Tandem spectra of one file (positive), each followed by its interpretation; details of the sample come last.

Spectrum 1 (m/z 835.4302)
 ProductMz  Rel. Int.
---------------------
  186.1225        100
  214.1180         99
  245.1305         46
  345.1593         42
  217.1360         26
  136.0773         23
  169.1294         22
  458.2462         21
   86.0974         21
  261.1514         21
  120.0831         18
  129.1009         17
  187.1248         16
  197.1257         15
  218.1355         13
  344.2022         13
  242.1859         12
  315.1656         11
No confident formula. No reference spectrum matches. RT = 5.3 min

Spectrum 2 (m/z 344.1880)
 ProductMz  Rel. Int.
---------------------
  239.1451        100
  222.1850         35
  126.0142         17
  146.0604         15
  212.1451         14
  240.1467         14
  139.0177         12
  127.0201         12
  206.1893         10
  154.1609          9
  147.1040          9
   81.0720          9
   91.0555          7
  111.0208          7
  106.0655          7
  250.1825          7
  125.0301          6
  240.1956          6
Losses from the precursor: C5H8O4 to 212.1451. By mass alone: 106.0655 C7H8N+. No confident formula. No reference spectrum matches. RT = 5.4 min

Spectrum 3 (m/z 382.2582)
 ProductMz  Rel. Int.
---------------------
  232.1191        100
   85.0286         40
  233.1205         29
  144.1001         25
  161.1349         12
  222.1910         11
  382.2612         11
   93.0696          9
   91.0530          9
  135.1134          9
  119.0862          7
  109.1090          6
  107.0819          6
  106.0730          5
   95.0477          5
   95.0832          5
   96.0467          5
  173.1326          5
Ion formula probably C21H36NO5+. A better scan would help confirm this. Confidence 0.86. RT = 5.4 min.
Assigned peaks: 382.2612 precursor; 232.1191 C10H18NO5+ (loss of C11H18); 173.1326 C13H17+; 119.0862 C9H11+; 93.0696 C7H9+; 85.0286 C4H5O2+

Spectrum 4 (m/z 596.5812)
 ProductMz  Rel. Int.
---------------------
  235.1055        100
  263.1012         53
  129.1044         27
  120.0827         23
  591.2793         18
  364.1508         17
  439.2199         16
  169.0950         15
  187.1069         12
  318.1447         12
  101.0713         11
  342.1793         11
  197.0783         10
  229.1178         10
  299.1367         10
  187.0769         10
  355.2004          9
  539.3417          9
By mass alone: 101.0713 C4H9N2O+. No confident formula. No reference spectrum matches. RT = 5.4 min

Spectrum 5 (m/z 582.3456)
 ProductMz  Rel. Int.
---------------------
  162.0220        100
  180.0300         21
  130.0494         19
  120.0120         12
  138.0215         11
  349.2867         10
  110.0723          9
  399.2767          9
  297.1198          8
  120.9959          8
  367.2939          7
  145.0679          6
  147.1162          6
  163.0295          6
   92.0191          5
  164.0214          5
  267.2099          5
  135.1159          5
By mass alone: 147.1162 C11H15+, 130.0494 C5H8NO3+. No confident formula. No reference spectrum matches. RT = 5.5 min

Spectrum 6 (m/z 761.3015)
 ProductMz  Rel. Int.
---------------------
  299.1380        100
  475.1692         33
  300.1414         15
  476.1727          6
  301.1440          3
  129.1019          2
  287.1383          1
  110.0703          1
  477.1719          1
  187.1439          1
[M+H]+ of C39H44N4O12; a weak lead is Bilirubin glucuronide, C=CC1=C(C)C(=Cc2[nH]c(Cc3[nH]c(C=C4NC(=O)C(C)=C4C=C)c(C)c3CCC(=O)O)c(CCC(=O)OC3OC(C(=O)O)C(O)C(O)C3O)c2C)NC1=O or something close to it. Confidence 0.53. RT = 5.6 min.
Ranked candidates for C39H44N4O12 [M+H]+: 23% Bilirubin glucuronide, C=CC1=C(C)C(=Cc2[nH]c(Cc3[nH]c(C=C4NC(=O)C(C)=C4C=C)c(C)c3CCC(=O)O)c(CCC(=O)OC3OC(C(=O)O)C(O)C(O)C3O)c2C)NC1=O; 21% mono(glucosyluronic acid)bilirubin, C=CC1=C(C)C(=Cc2[nH]c(Cc3[nH]c(C=C4NC(=O)C(C)=C4C=C)c(C)c3CCC(=O)OC3OC(C(=O)O)C(O)C(O)C3O)c(CCC(=O)O)c2C)NC1=O; 3% C=CC1=C(C)C(=Cc2[nH]c(Cc3[nH]c(C=C4NC(=O)C(C)=C4C=C)c(C)c3CCC(=O)O)c(CCC(=O)OC3C(O)C(O)OC(C(=O)O)C3O)c2C)NC1=O; 3% C=CC1=C(C)C(=Cc2[nH]c(Cc3[nH]c(C=C4NC(=O)C(C)=C4C=C)c(C)c3CCC(=O)O)c(CCC(=O)OC3C(O)OC(C(=O)O)C(O)C3O)c2C)NC1=O; 50% not listed
Assigned peaks: 299.1380 C17H19N2O3+

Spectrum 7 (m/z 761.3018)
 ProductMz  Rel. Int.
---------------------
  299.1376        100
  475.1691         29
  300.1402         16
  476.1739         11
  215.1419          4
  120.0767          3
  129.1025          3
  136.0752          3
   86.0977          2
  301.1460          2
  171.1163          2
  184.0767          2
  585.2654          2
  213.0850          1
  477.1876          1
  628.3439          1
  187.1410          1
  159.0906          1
[M+H]+ of C39H44N4O12; a weak lead is Bilirubin glucuronide, C=CC1=C(C)C(=Cc2[nH]c(Cc3[nH]c(C=C4NC(=O)C(C)=C4C=C)c(C)c3CCC(=O)O)c(CCC(=O)OC3OC(C(=O)O)C(O)C(O)C3O)c2C)NC1=O or something close to it. Confidence 0.52. RT = 5.6 min.
Ranked candidates for C39H44N4O12 [M+H]+: 23% Bilirubin glucuronide, C=CC1=C(C)C(=Cc2[nH]c(Cc3[nH]c(C=C4NC(=O)C(C)=C4C=C)c(C)c3CCC(=O)O)c(CCC(=O)OC3OC(C(=O)O)C(O)C(O)C3O)c2C)NC1=O; 21% mono(glucosyluronic acid)bilirubin, C=CC1=C(C)C(=Cc2[nH]c(Cc3[nH]c(C=C4NC(=O)C(C)=C4C=C)c(C)c3CCC(=O)OC3OC(C(=O)O)C(O)C(O)C3O)c(CCC(=O)O)c2C)NC1=O; 3% C=CC1=C(C)C(=Cc2[nH]c(Cc3[nH]c(C=C4NC(=O)C(C)=C4C=C)c(C)c3CCC(=O)O)c(CCC(=O)OC3C(O)C(O)OC(C(=O)O)C3O)c2C)NC1=O; 3% C=CC1=C(C)C(=Cc2[nH]c(Cc3[nH]c(C=C4NC(=O)C(C)=C4C=C)c(C)c3CCC(=O)O)c(CCC(=O)OC3C(O)OC(C(=O)O)C(O)C3O)c2C)NC1=O; 50% not listed
Assigned peaks: 299.1376 C17H19N2O3+

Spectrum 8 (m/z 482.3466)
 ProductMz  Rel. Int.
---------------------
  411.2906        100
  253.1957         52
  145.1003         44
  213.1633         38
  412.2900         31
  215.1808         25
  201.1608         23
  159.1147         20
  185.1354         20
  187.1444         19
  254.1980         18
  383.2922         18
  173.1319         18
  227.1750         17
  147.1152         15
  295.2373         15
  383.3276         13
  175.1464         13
Composition C27H48NO6+; not identified further. A better scan would help confirm this. RT = 5.7 min

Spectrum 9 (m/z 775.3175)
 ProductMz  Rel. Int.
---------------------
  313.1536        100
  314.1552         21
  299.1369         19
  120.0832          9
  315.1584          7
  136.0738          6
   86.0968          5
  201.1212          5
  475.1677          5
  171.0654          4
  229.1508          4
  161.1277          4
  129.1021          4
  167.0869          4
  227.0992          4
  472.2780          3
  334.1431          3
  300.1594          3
Likely formula C40H46N4O12 ([M+H]+, ion C40H47N4O12+). Likely class: Tetrapyrroles and derivatives. Confidence 0.88. RT = 5.7 min.
Assigned peaks: 313.1536 C18H21N2O3+; 299.1369 C14H21NO6+•; 171.0654 C8H11O4+; 86.0968 C5H12N+

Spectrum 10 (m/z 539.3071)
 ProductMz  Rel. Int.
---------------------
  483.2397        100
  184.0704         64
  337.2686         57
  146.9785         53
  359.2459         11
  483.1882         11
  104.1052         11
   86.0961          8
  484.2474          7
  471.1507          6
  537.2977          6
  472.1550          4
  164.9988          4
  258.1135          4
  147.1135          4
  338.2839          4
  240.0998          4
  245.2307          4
Losses from the precursor: C6H12O6 to 359.2459. By mass alone: 86.0961 C5H12N+. No confident formula. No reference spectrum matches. RT = 6.4 min

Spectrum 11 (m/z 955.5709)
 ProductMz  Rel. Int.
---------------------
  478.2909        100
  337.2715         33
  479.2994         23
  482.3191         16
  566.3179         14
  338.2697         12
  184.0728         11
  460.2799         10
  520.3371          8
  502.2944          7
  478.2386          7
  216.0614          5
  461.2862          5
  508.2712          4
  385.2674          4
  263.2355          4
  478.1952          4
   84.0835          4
Ion formula probably C46H89N2O14P2+. Likely class: Glycerophospholipids. Confidence 0.77. RT = 6.4 min.
Assigned peaks: 338.2697 C20H36NO3+; 337.2715 C16H37N2O5+; 263.2355 C18H31O+; 184.0728 C5H15NO4P+

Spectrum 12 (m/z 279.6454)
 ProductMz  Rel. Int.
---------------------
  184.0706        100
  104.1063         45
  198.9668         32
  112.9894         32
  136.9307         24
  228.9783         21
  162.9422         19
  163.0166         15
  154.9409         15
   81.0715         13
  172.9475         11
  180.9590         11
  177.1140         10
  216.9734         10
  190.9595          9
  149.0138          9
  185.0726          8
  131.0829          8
No confident formula. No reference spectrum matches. RT = 6.4 min

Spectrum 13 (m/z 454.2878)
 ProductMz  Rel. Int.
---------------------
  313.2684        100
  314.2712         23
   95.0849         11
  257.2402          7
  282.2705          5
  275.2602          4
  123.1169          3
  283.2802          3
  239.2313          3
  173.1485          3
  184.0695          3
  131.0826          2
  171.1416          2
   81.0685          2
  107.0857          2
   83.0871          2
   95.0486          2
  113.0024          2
Losses from the precursor: C2H8NO4P to 313.2684. By mass alone: 95.0849 C7H11+. No confident formula. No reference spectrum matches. RT = 6.5 min

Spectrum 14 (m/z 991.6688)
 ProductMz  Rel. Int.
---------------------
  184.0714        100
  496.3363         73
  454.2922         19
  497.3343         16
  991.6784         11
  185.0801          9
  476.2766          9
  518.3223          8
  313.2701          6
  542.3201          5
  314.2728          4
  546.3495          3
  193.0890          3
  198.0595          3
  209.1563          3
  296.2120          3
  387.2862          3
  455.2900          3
Composition C48H101N2O14P2+; not identified further. Confidence 0.98. RT = 6.6 min.
Assigned peaks: 991.6784 precursor; 476.2766 C23H43NO7P+; 454.2922 C21H45NO7P+; 185.0801 C9H13O4+

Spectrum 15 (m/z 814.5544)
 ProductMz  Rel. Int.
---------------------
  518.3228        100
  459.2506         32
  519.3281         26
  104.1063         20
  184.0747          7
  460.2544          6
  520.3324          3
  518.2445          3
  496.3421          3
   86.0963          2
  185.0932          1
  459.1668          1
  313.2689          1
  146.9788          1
Ion formula probably C44H81NO10P+. A better scan would help confirm this. Confidence 0.67. RT = 6.8 min.
Assigned peaks: 518.3228 C26H49NO7P+; 459.2506 C23H40O7P+; 184.0747 C12H10NO+; 104.1063 C5H14NO+

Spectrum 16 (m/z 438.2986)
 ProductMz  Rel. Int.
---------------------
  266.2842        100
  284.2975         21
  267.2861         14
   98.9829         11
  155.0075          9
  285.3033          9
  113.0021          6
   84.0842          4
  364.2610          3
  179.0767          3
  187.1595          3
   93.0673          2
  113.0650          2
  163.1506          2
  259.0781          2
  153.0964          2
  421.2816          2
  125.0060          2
Tentatively the lipid LPE O-16:1 (C21H44NO6P, [M+H]+). A better scan would help confirm this. Confidence 0.65. RT = 6.8 min.
Assigned peaks: 266.2842 C18H36N+ (loss of C3H9O6P)

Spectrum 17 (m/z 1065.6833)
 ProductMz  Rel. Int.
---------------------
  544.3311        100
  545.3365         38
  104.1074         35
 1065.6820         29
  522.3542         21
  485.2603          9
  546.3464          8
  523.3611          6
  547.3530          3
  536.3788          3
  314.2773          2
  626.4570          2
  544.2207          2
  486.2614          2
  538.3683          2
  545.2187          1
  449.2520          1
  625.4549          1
Composition C52H104N2NaO14P2+; not identified further. Some main peaks are unassigned, so the spectrum may be mixed. RT = 6.8 min

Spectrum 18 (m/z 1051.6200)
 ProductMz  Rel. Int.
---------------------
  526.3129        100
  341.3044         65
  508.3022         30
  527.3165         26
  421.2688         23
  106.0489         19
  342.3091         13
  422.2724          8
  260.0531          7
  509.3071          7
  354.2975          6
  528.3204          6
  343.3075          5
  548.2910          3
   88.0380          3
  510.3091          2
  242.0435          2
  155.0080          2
Composition C48H97N2O18P2+; not identified further. Some main peaks are unassigned, so the spectrum may be mixed. RT = 7.1 min

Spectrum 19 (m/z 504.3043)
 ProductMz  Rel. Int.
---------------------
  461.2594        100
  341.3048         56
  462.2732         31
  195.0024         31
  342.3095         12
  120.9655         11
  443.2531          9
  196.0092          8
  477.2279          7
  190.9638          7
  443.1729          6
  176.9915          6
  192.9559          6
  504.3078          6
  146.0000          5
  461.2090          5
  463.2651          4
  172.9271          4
Tentatively the lipid LPE 18:0 (C23H48NO7P, [M+Na]+). RT = 7.2 min

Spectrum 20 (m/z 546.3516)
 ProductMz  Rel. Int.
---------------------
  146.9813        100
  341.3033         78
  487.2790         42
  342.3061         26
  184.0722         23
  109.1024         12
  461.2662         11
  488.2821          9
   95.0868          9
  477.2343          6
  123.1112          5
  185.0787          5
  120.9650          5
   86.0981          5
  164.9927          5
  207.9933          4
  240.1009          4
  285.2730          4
Probably LPC 18:0, C26H54NO7P, as [M+Na]+. Confidence 0.75. RT = 7.2 min.
Assigned peaks: 487.2790 C23H45NaO7P+ (loss of C3H9N); 341.3033 C21H41O3+; 185.0787 C7H14NaO4+; 184.0722 C9H12O4+•; 164.9927 C2H7NaO5P+; 146.9813 C2H5NaO4P+

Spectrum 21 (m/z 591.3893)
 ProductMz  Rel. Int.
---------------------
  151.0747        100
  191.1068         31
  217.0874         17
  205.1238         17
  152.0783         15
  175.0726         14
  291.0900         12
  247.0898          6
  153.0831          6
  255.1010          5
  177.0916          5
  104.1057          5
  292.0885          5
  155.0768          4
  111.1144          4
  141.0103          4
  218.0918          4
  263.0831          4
Ion formula probably C34H55O8+. A better scan would help confirm this. Confidence 0.69. RT = 7.4 min.
Assigned peaks: 255.1010 C16H15O3+; 191.1068 C12H15O2+; 177.0916 C11H13O2+; 151.0747 C9H11O2+

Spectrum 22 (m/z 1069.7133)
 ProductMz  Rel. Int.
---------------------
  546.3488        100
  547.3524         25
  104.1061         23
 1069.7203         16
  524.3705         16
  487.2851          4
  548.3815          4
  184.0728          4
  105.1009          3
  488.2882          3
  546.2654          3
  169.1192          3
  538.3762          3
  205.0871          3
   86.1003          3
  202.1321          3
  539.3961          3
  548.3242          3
Composition C52H108N2NaO14P2+; not identified further. Some main peaks are unassigned, so the spectrum may be mixed. RT = 7.4 min

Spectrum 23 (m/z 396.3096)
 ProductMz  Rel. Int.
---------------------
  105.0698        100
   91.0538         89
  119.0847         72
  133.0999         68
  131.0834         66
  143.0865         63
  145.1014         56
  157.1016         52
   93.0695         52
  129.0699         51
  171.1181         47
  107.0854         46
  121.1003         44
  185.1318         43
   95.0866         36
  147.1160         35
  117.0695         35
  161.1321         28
Tentatively the lipid MG 20:4 (C23H38O4, [M+NH4]+). Confidence 0.57. RT = 7.8 min.
Assigned peaks: 185.1318 C14H17+; 161.1321 C12H17+; 157.1016 C12H13+; 147.1160 C11H15+; 145.1014 C11H13+; 143.0865 C11H11+; 129.0699 C10H9+; 121.1003 C9H13+; 119.0847 C9H11+; 117.0695 C9H9+; 107.0854 C8H11+; 105.0698 C8H9+; 93.0695 C7H9+; 91.0538 C7H7+

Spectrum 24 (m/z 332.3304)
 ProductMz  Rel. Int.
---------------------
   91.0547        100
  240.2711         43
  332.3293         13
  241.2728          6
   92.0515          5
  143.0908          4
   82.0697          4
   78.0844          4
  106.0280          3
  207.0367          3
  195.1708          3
[M]+ of C23H42N; probably Benzyl-dimethyl-tetradecylammonium, CCCCCCCCCCCCCC[N+](C)(C)Cc1ccccc1 or a near isomer. A better scan would help confirm this. Confidence 0.90. RT = 8.5 min.
Ranked candidates for C23H42N [M]+: 90% Benzyl-dimethyl-tetradecylammonium, CCCCCCCCCCCCCC[N+](C)(C)Cc1ccccc1; 10% not listed
Assigned peaks: 332.3293 precursor; 91.0547 C7H7+

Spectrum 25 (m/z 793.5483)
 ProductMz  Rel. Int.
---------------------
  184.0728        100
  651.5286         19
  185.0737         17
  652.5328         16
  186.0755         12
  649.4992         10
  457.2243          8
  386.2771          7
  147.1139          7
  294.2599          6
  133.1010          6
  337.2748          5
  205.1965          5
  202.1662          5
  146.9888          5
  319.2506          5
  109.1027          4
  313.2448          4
Losses from the precursor: C2H8NO4P to 652.5328. By mass alone: 133.1010 C10H13+. No confident formula. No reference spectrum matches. RT = 8.8 min

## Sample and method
Species: Mus musculus
Instrument: maXis
Extract: methanol-water (7:3)
Method: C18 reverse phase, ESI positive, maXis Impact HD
Material: jejunum
Treatment: gavage of Taurocholic acid
Background: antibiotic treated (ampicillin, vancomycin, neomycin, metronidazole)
Health: healthy
Dataset: Antibiotic Mice All Tissue
